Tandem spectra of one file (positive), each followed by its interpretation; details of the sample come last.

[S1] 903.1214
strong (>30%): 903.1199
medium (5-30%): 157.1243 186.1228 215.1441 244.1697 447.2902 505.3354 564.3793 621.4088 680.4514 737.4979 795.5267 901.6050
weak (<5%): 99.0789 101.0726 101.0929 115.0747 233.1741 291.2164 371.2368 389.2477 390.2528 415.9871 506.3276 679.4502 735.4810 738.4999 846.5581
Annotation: Fragments with one fitting formula: 157.1243 C9H17O2+, 101.0726 C4H9N2O+. Retention time: 638 s.

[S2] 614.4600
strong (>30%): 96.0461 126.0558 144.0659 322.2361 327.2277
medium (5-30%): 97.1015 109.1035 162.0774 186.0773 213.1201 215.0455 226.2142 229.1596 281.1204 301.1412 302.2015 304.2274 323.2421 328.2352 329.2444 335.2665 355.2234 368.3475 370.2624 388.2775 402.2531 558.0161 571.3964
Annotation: Fragments with one fitting formula: 97.1015 C7H13+, 96.0461 C5H6NO+. Retention time: 477 s.

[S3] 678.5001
strong (>30%): 509.4519 537.4838
medium (5-30%): 96.0895 109.0981 110.1002 111.1158 [C8H15+] 123.1161 [C9H15+] 137.1301 138.1351 152.1522 159.2002 185.8855 239.2355 [C16H31O+] 282.2760 [C18H36NO+] 283.2942 305.2392 327.2185 [C18H31O5+] 348.3610 [C24H46N+] 349.2312 351.2470 352.2471 [C20H34NO4+] 367.2340 367.3140 510.4552 536.4905 538.4848 539.4826 676.9487
Annotation: C36H73NO8P+; most likely C36H72NO8P as [M+H]+. No structure assigned. Estimated probability 0.75. Retention time: 598 s.

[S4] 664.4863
strong (>30%): 523.4693 [C33H63O4+ (C2H8NO4P lost)] 524.4711 [C32H62NO4+ (C3H9O4P lost)] 622.0314
medium (5-30%): 83.0863 [C6H11+] 95.0835 96.0526 97.1024 [C7H13+] 109.1015 [C8H13+] 132.8647 136.0871 137.1338 [C10H17+] 177.1691 239.2401 285.2452 290.9198 300.2577 301.1360 327.2379 335.1185 335.2318 [C17H36O4P+] 337.1702 343.2385 351.2486 496.4617 521.4523 525.4713 541.1100 662.6078
Annotation: C35H71NO8P+; most likely C35H70NO8P as [M+H]+. No structure assigned. Class: Glycerophospholipids. Estimated probability 0.75. Retention time: 503 s.

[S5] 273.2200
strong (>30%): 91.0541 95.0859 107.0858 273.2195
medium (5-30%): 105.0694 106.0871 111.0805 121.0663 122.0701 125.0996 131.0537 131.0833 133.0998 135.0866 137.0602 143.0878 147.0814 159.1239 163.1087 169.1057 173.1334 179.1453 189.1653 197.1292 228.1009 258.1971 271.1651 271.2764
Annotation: Ion formula probably C19H29O+. Retention time: 559 s.

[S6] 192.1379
strong (>30%): 91.0546 [C7H7+ (C5H11NO lost)] 119.0499 [C8H7O+ (C4H11N lost)]
medium (5-30%): 92.0576 98.0616 [C5H8NO+ (C7H10 lost)] 105.0696 [C8H9+ (C4H9NO lost)] 107.0534 108.8980 109.0661 [C7H9O+ (C5H9N lost)] 109.0931 118.0624 118.9434 119.0822 120.0527 121.0748 130.0250 131.0447 135.0431 137.1091 138.0697 148.0755 [C9H10NO+ (C3H8 lost)] 150.0533 150.0826 151.0631 163.0580 168.0735 173.1073 177.0260 192.1346
Annotation: Tentatively DEET, CCN(CC)C(=O)c1cccc(C)c1 (C12H17NO, [M+H]+). Class: Benzene and substituted derivatives. Estimated probability 0.57. Retention time: 584 s.
Ranked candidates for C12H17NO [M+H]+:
- DEET, CCN(CC)C(=O)c1cccc(C)c1: 0.57
- N,N-diethyl-4-methylbenzamide, CCN(CC)C(=O)c1ccc(C)cc1: 0.03
- none of these: 0.40

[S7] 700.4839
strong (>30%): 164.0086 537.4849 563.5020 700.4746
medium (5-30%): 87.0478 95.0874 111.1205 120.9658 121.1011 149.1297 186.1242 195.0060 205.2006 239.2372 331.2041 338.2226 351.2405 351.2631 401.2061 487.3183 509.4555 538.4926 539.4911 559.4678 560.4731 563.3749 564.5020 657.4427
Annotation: Losses from the precursor: C2H8NO4P to 559.4678. Fragments with one fitting formula: 95.0874 C7H11+. Retention time: 538 s.

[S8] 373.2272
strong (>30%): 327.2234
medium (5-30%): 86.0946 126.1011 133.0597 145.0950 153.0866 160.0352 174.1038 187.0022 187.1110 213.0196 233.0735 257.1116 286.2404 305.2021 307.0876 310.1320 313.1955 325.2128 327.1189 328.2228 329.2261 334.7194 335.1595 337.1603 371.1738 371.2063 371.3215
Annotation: Losses from the precursor: CH2O2 to 327.2234. Fragments with one fitting formula: 86.0946 C5H12N+. Retention time: 813 s.

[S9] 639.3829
strong (>30%): 155.1051 [C9H15O2+] 467.3704
medium (5-30%): 91.0542 [C7H7+] 96.0915 109.1013 [C8H13+] 139.1463 184.8867 211.1351 [C12H19O3+] 239.2335 313.2708 [C19H37O3+] 314.2802 327.2281 [C15H36O5P+] 337.0974 355.2183 365.1270 468.3742 469.3774
weak (<5%): 110.1065 111.0911 129.1065 196.1928 263.1375 264.8555 279.1577 [C16H23O4+] 307.2198 308.2542 394.2521 508.7603
Annotation: Ion formula probably C31H60O11P+. Retention time: 475 s.

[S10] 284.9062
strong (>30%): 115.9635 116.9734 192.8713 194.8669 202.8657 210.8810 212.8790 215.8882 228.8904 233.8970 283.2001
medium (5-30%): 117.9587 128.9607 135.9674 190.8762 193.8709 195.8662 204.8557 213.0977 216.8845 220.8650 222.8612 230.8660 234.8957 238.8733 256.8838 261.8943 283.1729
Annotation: Likely inorganic or metal-containing ion. A better scan would help confirm this. Estimated probability 0.59. Retention time: 820 s.

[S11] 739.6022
strong (>30%): 381.2946 [C21H42NaO4+]
medium (5-30%): 87.0460 123.0518 190.9057 213.1261 219.1415 233.1707 315.1856 334.1900 343.2274 350.1558 351.2524 351.2837 [C20H40NaO3+] 369.1951 379.2787 [C21H40NaO4+] 382.2970 383.3062 385.2298 407.3241 413.2643 438.2859 467.3039 467.8014 525.3574 551.4997 552.5026 556.8326 737.4437
Annotation: Ion formula probably C42H84NaO8+. A better scan would help confirm this. Estimated probability 0.88. Retention time: 530 s.

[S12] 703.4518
strong (>30%): 195.0013 564.5029 703.4526 [C35H69NaO10P+ (precursor)]
medium (5-30%): 119.0801 125.1398 164.0063 165.1624 169.1034 178.9703 [C2H5NaO6P+] 181.9457 195.0392 [C4H13NaO5P+] 197.0123 198.9758 205.1064 [C9H17O5+] 211.1342 [C12H19O3+] 267.1122 337.1013 371.2155 419.1754 473.1444 475.2741 491.1962 [C20H37NaO10P+] 506.3156 509.4554 510.4655 531.4562 563.5001 [C34H68NaO4+ (CHO6P lost)] 596.0266
Annotation: Ion formula probably C35H69NaO10P+. Retention time: 632 s.

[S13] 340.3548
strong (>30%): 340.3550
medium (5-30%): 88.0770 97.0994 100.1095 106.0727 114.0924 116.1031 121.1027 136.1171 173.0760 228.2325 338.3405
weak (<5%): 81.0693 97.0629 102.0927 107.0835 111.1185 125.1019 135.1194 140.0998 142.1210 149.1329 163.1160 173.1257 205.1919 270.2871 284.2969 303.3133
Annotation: Fragments with one fitting formula: 121.1027 C9H13+, 111.1185 C8H15+, 97.0994 C7H13+, 88.0770 C4H10NO+. Retention time: 611 s.

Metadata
Source given for the study: environmental samples
Acquired on: maXis
Preparation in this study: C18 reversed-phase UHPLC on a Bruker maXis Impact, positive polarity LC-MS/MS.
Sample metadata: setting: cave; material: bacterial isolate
Dataset: Cave Bacteria Metabolic Profiling
Accession: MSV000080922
